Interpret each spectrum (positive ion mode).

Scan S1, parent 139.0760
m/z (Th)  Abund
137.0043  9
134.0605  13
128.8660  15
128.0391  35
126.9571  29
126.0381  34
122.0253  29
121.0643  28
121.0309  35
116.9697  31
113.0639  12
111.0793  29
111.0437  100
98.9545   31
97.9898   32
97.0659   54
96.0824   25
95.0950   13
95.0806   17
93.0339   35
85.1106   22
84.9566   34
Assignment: Ion C8H11O2+, likely [M+H]+ of C8H10O2; structure open. tR 1.1 min.

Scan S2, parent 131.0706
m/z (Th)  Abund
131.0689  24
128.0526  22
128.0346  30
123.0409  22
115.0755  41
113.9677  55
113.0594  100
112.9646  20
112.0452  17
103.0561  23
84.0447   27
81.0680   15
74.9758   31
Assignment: Ion C6H11O3+, likely [M+H]+ of C6H10O3; structure open. tR 1.2 min.

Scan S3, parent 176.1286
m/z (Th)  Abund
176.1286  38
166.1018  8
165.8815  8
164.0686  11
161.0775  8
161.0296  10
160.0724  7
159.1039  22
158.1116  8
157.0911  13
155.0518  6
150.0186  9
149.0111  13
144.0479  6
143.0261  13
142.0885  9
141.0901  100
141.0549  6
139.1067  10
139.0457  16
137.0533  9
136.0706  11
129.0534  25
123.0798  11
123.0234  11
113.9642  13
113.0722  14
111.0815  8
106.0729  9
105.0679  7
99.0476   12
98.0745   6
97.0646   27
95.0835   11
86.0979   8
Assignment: Composition C8H18NO3+; not identified further. tR 1.0 min.

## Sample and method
Listed for the study as a whole: Homo sapiens, environmental samples
Mass spectrometer: maXis
Preparation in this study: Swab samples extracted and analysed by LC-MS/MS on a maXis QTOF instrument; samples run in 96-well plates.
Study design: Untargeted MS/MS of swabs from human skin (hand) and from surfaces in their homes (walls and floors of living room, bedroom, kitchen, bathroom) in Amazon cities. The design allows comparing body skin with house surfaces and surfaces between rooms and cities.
Run details: material: house floor surface
Dataset: Amazon skin and environmental samples
Keywords: Amazon, skin, environment
